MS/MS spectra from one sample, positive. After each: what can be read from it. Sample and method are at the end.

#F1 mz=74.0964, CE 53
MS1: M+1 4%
mz 53.1398 abund 5 | mz 55.5310 abund 5 | mz 57.9059 abund 5 | mz 58.0656 abund 100 "C3H8N+ (CH4 lost)" | mz 68.4746 abund 5
Which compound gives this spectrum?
Ion formula C4H12N+; adduct and structure open. Class: Organonitrogen compounds. Eluted at 1388 s.
Chance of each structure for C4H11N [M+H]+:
Sec-Butylamine, CCC(C)N, p=14%
Diethylamine, CCNCC, p=10%
N-Isopropylmethylamine, CNC(C)C, p=8%
N-Butylamine, CCCCN, p=8%
N-methylpropylamine, CCCNC, p=7%
other, p=53%

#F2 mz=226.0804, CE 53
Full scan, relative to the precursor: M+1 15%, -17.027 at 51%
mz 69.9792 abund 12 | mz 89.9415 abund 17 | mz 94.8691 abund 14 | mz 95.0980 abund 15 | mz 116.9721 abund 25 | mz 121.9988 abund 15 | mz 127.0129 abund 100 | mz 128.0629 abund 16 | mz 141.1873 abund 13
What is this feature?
Ion formula probably C12H15ClNO+. The selected precursor is its M+2 isotope peak. Eluted at 1388 s.

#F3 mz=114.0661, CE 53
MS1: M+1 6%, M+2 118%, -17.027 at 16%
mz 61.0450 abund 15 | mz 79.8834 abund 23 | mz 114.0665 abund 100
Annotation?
Ion formula probably C4H8N3O+. This scan alone may not settle the call. Eluted at 1388 s.

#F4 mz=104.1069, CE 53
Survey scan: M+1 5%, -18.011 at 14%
mz 58.0656 abund 16 "C3H8N+ (C2H6O lost)" | mz 59.0734 abund 3 | mz 60.0813 abund 36 "C3H10N+ (C2H4O lost)" | mz 104.1074 abund 100 "C5H14NO+ (precursor)"
Annotation?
[M]+ of C5H14NO; best candidate, uncertain: Choline, C[N+](C)(C)CCO. Class: Organonitrogen compounds. Eluted at 1388 s.
Chance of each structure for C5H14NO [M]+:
Choline, C[N+](C)(C)CCO, p=67%
other, p=33%

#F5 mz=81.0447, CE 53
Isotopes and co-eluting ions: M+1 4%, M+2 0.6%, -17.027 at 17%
mz 53.0747 abund 4 | mz 53.9980 abund 12 | mz 54.0344 abund 100 "C3H4N+ (HCN lost)" | mz 60.9766 abund 6 | mz 79.0547 abund 7 | mz 81.0451 abund 38 "C4H5N2+ (precursor)"
Which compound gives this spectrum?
Ion formula C4H5N2+; adduct and structure open. This scan alone may not settle the call. Eluted at 1387 s.
Chance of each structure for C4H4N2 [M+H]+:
Pyrimidine, c1cncnc1, p=13%
Pyrazine, c1cnccn1, p=7%
other, p=80%

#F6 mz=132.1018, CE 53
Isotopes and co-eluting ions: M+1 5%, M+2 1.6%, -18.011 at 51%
mz 86.0969 abund 100 "C5H12N+ (CH2O2 lost)" | mz 91.8772 abund 13 | mz 118.1401 abund 15
Which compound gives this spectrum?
C6H14NO2+; most likely C6H13NO2 as [M+H]+. No structure assigned. Class: Carboxylic acids and derivatives. Eluted at 1388 s.
Chance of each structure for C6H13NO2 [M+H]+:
Isoleucine, CCC(C)C(N)C(=O)O, p=27%
Leucine, CC(C)CC(N)C(=O)O, p=6%
other, p=67%

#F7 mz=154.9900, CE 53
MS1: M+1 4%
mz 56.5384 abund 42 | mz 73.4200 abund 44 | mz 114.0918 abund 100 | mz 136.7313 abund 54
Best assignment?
Likely inorganic or metal-containing ion. This scan alone may not settle the call. Eluted at 1385 s.

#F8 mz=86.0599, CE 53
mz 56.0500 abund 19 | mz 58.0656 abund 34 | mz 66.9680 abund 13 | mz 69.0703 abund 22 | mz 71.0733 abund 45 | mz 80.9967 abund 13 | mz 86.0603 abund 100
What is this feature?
C4H8NO+; most likely C4H7NO as [M+H]+. No structure assigned. The spectrum may be mixed. Eluted at 1388 s.

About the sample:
Organism or sample type: Rattus norvegicus
Mass spectrometer: Thermo Q Exactive Orbitrap
Health: control (group housed)
Time: 3 weeks treatment
Material: serum
Treatment: vehicle (saline)
Sample: group: Control; chromatography: HILIC; SeQuant ZIC-HILIC (150 x 2.1mm,5um)
Study: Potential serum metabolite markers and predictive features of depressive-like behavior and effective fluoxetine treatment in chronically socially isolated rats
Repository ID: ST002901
